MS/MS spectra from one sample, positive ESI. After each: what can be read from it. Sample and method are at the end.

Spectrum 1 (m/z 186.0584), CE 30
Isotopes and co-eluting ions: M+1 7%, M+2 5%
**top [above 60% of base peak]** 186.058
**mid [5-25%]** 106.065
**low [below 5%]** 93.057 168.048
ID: Tentative composition C8H12NO2S+. The call may need more than this one scan. Estimated probability 0.80. Retention 415 s.
Fragment ions: 186.058 precursor; 168.048 C8H10NOS+ (loss of H2O); 106.065 C7H8N+ (loss of CH4O2S); 93.057 C6H7N+•

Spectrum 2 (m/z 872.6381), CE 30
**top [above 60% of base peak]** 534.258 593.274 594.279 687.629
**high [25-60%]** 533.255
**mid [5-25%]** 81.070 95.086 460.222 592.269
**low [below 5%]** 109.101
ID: Tentative composition C48H91NO10P+. The spectrum may be mixed. Retention 415 s.

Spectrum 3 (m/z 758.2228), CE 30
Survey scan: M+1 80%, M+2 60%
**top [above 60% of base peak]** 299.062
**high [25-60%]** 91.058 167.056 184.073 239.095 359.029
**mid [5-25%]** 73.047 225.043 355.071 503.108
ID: Likely siloxane background ion. Estimated probability 0.95. Retention 416 s.

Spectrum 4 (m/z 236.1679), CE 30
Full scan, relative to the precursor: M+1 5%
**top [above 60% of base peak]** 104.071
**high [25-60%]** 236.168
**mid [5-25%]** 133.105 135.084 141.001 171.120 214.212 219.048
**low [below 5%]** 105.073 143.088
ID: Tentative formulas, best first: C11H26NO2S+ (70% of fragment height). The first would be C11H25NO2S as [M+H]+. If C11H26NO2S+: assigned ions: 171.120 C10H19S+, 135.084 C6H15OS+, 133.105 C7H17S+, 104.071 C4H10NO2+. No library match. Retention 416 s.

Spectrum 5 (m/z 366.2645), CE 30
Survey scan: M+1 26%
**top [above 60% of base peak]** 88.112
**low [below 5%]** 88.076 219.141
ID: Tentative composition C21H36NO4+. This scan alone may not settle the call. Estimated probability 0.90. Retention 416 s.
Fragment ions: 88.112 C5H14N+; 88.076 C4H10NO+

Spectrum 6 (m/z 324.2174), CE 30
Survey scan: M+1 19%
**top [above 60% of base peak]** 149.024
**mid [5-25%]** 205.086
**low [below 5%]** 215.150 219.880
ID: Tentative composition C18H30NO4+. Class: Benzene and substituted derivatives. Estimated probability 0.73. Retention 417 s.
Fragment ions: 149.024 C8H5O3+ (loss of C10H25NO)

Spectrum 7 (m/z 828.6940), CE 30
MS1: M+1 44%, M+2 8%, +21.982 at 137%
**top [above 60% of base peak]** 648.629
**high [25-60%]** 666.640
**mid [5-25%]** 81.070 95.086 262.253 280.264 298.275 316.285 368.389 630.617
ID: Tentatively the lipid HexCer 42:1;O3 (C48H93NO9, [M+H]+). Estimated probability 0.71. Retention 417 s.
Fragment ions: 666.640 C42H84NO4+ (loss of C6H10O5); 648.629 C42H82NO3+ (loss of C6H12O6); 368.389 C24H50NO+; 316.285 C18H38NO3+; 298.275 C18H36NO2+; 280.264 C18H34NO+; 262.253 C18H32N+; 95.086 C7H11+; 81.070 C6H9+

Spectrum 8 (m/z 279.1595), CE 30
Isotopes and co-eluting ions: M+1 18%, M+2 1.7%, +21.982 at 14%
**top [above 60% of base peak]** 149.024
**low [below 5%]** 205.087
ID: Tentatively Dibutyl phthalate, CCCCOC(=O)c1ccccc1C(=O)OCCCC or a related isomer (C16H22O4, [M+H]+). Class: Benzene and substituted derivatives. Estimated probability 0.61. Retention 417 s.
Fragment ions: 149.024 C8H5O3+ (loss of C8H18O)
Possible structures for C16H22O4 [M+H]+ (probability): Dibutyl phthalate, CCCCOC(=O)c1ccccc1C(=O)OCCCC: 47%; Diisobutyl phthalate, CC(C)COC(=O)c1ccccc1C(=O)OCC(C)C: 6%; Octyl hydrogen phthalate, CCCCCCCCOC(=O)c1ccccc1C(=O)O: 5%; something else: 42%

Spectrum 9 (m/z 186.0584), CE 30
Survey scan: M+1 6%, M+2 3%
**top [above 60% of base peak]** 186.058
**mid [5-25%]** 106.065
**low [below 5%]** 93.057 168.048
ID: Tentative composition C8H12NO2S+. The call may need more than this one scan. Estimated probability 0.82. Retention 418 s.
Fragment ions: 186.058 precursor; 168.048 C8H10NOS+ (loss of H2O); 106.065 C7H8N+ (loss of CH4O2S); 93.057 C6H7N+•

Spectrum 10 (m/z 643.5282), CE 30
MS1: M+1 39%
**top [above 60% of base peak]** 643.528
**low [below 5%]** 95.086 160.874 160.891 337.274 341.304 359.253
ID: Ion C39H72NaO5+, likely [M+Na]+ of C39H72O5; structure open. Retention 418 s.

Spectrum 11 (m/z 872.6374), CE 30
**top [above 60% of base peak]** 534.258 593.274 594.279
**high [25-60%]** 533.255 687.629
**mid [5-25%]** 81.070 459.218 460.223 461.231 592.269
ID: Tentative composition C48H91NO10P+. The spectrum may be mixed. Retention 418 s.

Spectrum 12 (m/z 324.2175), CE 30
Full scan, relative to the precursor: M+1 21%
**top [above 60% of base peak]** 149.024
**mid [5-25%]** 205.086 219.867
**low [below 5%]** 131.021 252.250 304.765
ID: Tentative composition C18H30NO4+. Class: Benzene and substituted derivatives. Estimated probability 0.73. Retention 419 s.
Fragment ions: 149.024 C8H5O3+ (loss of C10H25NO)

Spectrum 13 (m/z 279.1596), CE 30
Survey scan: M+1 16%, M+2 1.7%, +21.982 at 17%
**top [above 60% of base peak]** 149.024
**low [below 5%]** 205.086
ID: Tentatively Dibutyl phthalate, CCCCOC(=O)c1ccccc1C(=O)OCCCC or a related isomer (C16H22O4, [M+H]+). Estimated probability 0.61. Retention 420 s.
Fragment ions: 149.024 C8H5O3+ (loss of C8H18O)
Possible structures for C16H22O4 [M+H]+ (probability): Dibutyl phthalate, CCCCOC(=O)c1ccccc1C(=O)OCCCC: 47%; Diisobutyl phthalate, CC(C)COC(=O)c1ccccc1C(=O)OCC(C)C: 6%; Octyl hydrogen phthalate, CCCCCCCCOC(=O)c1ccccc1C(=O)O: 5%; something else: 42%

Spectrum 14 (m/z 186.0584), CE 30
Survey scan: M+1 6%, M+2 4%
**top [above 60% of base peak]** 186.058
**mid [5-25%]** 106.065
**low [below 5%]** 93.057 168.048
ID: Tentative composition C8H12NO2S+. The call may need more than this one scan. Estimated probability 0.82. Retention 420 s.
Fragment ions: 186.058 precursor; 168.048 C8H10NOS+ (loss of H2O); 106.065 C7H8N+ (loss of CH4O2S); 93.057 C6H7N+•

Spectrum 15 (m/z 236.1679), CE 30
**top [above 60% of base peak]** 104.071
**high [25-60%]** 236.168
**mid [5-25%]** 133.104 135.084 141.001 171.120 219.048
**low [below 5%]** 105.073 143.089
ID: Tentative formulas, best first: C11H26NO2S+ (77% of fragment height). The first would be C11H25NO2S as [M+H]+. If C11H26NO2S+: assigned ions: 171.120 C10H19S+, 135.084 C6H15OS+, 133.104 C7H17S+, 104.071 C4H10NO2+. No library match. Retention 421 s.

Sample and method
Organism or sample type: Arabidopsis thaliana
Mass spectrometer: Thermo Q Exactive HF hybrid Orbitrap
Sample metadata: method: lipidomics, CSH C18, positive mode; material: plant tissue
Dataset: Arabidopsis Nit1 knockout metabolomics
Repository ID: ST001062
